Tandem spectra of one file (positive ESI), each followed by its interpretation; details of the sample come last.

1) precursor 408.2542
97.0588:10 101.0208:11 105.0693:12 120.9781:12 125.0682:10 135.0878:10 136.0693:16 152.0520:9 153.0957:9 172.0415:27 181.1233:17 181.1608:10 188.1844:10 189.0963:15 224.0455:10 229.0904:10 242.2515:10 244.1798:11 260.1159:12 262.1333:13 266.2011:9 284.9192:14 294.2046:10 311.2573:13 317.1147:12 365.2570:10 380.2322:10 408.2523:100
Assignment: The ion is C21H39NNaO3S+. Another ion of the same compound would help confirm this. It comes off at 7.6 min.

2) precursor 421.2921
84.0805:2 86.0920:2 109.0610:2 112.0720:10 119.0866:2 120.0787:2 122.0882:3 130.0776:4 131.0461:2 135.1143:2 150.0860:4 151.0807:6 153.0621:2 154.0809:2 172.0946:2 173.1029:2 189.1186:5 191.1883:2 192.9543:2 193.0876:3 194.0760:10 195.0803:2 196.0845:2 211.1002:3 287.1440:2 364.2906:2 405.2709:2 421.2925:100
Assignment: Fragments with one fitting formula: 84.0805 C5H10N+. Often a marker: 84.0805 (lysine or pipecolate immonium); isomers are possible. It comes off at 6.4 min.

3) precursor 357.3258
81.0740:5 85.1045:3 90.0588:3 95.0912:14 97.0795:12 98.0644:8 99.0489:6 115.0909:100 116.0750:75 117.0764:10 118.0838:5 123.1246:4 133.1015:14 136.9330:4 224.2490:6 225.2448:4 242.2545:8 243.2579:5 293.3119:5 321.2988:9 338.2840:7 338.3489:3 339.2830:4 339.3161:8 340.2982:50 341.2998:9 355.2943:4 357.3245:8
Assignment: Mass differences fit NH3 to 340.2982. Fragments with one fitting formula: 133.1015 C10H13+. It comes off at 5.9 min.

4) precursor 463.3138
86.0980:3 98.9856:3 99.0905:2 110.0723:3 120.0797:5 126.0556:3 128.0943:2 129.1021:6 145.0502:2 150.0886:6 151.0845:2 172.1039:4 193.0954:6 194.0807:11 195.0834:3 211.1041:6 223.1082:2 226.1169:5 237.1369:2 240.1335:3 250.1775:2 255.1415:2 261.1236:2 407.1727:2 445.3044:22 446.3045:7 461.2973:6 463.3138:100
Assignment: Mass differences fit H2O to 445.3044. Fragments with one fitting formula: 126.0556 C6H8NO2+, 120.0797 C8H10N+, 99.0905 C5H11N2+. Often a marker: 120.0797 (phenylalanine immonium); isomers are possible. It comes off at 5.0 min.

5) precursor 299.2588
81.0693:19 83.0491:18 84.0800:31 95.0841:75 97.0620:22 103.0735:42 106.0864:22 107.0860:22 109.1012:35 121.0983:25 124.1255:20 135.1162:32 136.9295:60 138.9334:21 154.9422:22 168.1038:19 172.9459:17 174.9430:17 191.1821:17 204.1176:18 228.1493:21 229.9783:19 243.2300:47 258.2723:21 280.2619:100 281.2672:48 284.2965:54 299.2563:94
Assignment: Fragments with one fitting formula: 109.1012 C8H13+, 84.0800 C5H10N+, 81.0693 C6H9+. Often a marker: 84.0800 (lysine or pipecolate immonium); isomers are possible. It comes off at 6.0 min.

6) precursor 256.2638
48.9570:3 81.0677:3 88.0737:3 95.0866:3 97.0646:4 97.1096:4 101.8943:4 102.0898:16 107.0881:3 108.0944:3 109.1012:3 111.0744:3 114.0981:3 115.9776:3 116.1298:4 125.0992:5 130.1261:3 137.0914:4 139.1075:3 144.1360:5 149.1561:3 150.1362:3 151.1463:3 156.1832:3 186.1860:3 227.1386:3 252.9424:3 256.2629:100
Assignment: Ion formula probably C16H34NO+. This scan alone may not settle the call. It comes off at 7.7 min.

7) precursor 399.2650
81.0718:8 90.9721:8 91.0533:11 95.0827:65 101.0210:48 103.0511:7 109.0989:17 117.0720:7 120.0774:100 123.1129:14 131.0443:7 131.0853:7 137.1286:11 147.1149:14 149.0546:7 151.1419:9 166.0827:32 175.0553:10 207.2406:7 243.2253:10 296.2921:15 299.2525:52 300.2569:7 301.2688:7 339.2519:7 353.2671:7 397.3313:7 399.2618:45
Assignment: Fragments with one fitting formula: 131.0853 C10H11+, 91.0533 C7H7+. It comes off at 7.6 min.

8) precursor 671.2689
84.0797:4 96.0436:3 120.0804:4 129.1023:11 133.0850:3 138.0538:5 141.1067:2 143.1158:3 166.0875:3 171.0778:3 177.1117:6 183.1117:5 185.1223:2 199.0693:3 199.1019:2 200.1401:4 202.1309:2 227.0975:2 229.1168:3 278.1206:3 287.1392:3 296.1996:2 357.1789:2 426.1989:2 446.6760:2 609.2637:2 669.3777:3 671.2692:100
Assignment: Fragments with one fitting formula: 129.1023 C6H13N2O+, 120.0804 C8H10N+, 84.0797 C5H10N+. Often a marker: 120.0804 (phenylalanine immonium), 84.0797 (lysine or pipecolate immonium); isomers are possible. It comes off at 4.9 min.

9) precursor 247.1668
74.9963:6 80.0490:11[C5H6N+ (C7H13N5 lost)] 82.0409:7 83.0542:5 94.0200:6 109.0247:4 115.0549:7 119.0596:6[C7H7N2+ (C5H12N4 lost)] 124.0868:100[C6H10N3+ (C6H9N3 lost)] 125.0923:10 136.0603:4 140.9451:5 147.0829:6 148.0871:17[C8H10N3+ (C4H9N3 lost)] 149.0813:4[C7H9N4+ (C5H10N2 lost)] 162.1044:7 165.1107:5 165.1270:6 166.1025:5 171.1179:7 188.1357:7 189.1103:9 189.1295:6 215.0827:7 220.1412:8 227.1632:6 230.1039:6 245.2006:5
Assignment: Ion formula probably C12H19N6+. This scan alone may not settle the call. It comes off at 8.7 min.

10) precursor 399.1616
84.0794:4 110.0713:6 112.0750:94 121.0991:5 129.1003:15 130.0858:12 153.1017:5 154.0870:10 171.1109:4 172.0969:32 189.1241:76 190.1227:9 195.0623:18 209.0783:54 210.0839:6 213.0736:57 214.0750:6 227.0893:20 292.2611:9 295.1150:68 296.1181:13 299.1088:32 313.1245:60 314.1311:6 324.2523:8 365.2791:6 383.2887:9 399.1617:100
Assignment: Fragments with one fitting formula: 172.0969 C8H14NO3+. It comes off at 4.4 min.

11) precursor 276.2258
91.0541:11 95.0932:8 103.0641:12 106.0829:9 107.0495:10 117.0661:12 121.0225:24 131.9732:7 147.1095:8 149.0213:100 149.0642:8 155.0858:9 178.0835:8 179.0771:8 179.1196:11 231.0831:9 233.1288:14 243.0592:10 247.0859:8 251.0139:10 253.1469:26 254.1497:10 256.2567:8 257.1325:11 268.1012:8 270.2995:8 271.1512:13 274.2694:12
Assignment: Not annotated. It comes off at 7.3 min.

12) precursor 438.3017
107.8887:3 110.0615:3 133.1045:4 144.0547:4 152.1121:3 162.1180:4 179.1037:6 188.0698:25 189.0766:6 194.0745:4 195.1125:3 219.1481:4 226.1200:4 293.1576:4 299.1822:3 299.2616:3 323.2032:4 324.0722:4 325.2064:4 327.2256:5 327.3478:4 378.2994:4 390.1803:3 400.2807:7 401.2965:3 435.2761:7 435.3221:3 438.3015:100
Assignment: Fragments with one fitting formula: 144.0547 C8H6N3+. It comes off at 8.1 min.

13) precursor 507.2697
95.0859:4[C7H11+] 109.0999:5 115.0344:3 120.9670:6 137.1347:3 176.9929:44[C3H7NaO5P+] 195.0036:100[C3H9NaO6P+] 196.0070:9 269.0409:13 293.2129:3 313.2735:69[C19H37O3+ (C3H8NaO6P lost)] 314.2754:15 315.2796:4 353.2654:9[C19H38NaO4+ (C3H7O5P lost)] 415.2202:21[C19H37NaO6P+ (C3H8O3 lost)] 415.2764:4 416.2237:4 433.2281:7 489.2575:6[C22H43NaO8P+ (H2O lost)] 507.2682:51[C22H45NaO9P+ precursor]
Assignment: Likely the lipid LPG 16:0 (C22H45O9P, [M+Na]+). It comes off at 6.6 min.

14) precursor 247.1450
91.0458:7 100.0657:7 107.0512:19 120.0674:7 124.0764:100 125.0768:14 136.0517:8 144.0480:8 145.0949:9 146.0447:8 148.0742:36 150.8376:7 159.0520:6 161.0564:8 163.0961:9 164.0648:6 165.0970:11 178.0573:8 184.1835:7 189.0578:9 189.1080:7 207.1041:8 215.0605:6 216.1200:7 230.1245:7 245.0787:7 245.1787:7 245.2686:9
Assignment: Possibly a dimer of the ion at 124.0764. Fragments with one fitting formula: 124.0764 C7H10NO+. It comes off at 9.9 min.

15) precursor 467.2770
95.0853:14[C7H11+] 97.1014:5[C7H13+] 97.1156:4 98.9837:31[H4O4P+] 109.0999:13 111.1163:4[C8H15+] 117.0872:5 123.1165:6[C9H15+] 125.1304:4 137.0022:4 137.1315:4[C10H17+] 155.0106:47[C3H8O5P+] 168.0422:3 173.0238:4 207.2118:3 211.0381:3 225.2366:4 229.0497:7 239.2417:3 243.2366:4 258.2522:3 296.2947:4 299.2589:100[C18H35O3+ (C4H9O5P lost)] 300.2603:3 313.2724:56[C19H37O3+ (C3H7O5P lost)] 314.2768:15 325.2735:10[C20H37O3+ (C2H7O5P lost)] 327.2876:11[C20H39O3+ (C2H5O5P lost)]
Assignment: Ion formula probably C22H44O8P+. It comes off at 6.5 min.

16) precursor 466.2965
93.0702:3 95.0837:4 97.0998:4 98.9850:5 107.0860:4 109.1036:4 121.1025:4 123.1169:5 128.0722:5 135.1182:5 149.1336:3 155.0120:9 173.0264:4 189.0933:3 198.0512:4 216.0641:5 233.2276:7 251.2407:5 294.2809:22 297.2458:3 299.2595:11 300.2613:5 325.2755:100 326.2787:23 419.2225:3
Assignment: Mass differences fit C2H8NO4P to 325.2755. Fragments with one fitting formula: 123.1169 C9H15+. It comes off at 6.3 min.

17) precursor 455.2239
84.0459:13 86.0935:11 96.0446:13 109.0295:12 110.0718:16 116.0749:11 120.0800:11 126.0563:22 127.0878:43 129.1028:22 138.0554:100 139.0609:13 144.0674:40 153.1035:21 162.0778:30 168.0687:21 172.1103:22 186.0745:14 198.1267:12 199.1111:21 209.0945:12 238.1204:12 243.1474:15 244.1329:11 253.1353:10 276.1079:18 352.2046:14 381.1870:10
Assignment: Fragments with one fitting formula: 138.0554 C7H8NO2+, 129.1028 C6H13N2O+, 120.0800 C8H10N+, 96.0446 C5H6NO+. It comes off at 4.6 min.

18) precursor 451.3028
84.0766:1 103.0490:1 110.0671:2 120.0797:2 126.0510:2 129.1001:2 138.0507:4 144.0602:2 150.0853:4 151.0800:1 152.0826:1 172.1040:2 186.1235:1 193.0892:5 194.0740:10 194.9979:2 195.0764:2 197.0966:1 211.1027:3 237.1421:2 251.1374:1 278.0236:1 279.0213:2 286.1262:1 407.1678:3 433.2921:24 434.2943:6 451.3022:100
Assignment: Ion formula probably C24H44NaO6+. It comes off at 5.0 min.

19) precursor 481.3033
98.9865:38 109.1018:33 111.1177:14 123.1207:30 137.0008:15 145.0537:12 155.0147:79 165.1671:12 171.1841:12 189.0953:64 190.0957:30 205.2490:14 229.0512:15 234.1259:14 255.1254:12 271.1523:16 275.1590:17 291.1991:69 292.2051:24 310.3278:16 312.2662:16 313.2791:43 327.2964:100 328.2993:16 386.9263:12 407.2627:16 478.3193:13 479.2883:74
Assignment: Fragments with one fitting formula: 109.1018 C8H13+. It comes off at 6.9 min.

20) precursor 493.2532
82.0696:5 95.0843:9 97.0666:5 98.9840:11 109.1013:16[C8H13+] 121.1004:4[C9H13+] 123.1164:12[C9H15+] 125.0949:5[C8H13O+] 135.1199:5 136.0607:7 155.0100:11 176.9939:37 177.9967:6 195.0028:100[C3H9NaO6P+] 196.0092:9 228.9730:5 243.2320:6[C15H31O2+] 269.0403:6 299.2573:86[C18H35O3+ (C3H8NaO6P lost)] 300.2625:21 301.2533:5 325.2737:26[C20H37O3+ (CH6NaO6P lost)] 339.2480:7[C18H36NaO4+ (C3H7O5P lost)] 401.2075:15 419.2135:10[C18H37NaO7P+ (C3H6O2 lost)] 475.2385:14 490.3177:5 493.2533:62[C21H43NaO9P+ precursor]
Assignment: Likely the lipid LPG 15:0 (C21H43O9P, [M+Na]+). It comes off at 6.5 min.

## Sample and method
The study covers: Staphylococcus aureus, Staphylococcus haemolyticus, Acinetobacter pittii, Pantoea conspicua
Acquired on: maXis
Preparation in this study: 50% MeOH extraction of bacterial isolates; C18 reversed-phase UHPLC, Bruker maXis Impact QTOF, positive mode LC-MS/MS, 5 uL injection.
Material: bacterial isolate extract
Method: C18 reversed phase, positive mode, maXis Impact
Extract: 50% methanol
Study: Metabolome vs Metagenome Project
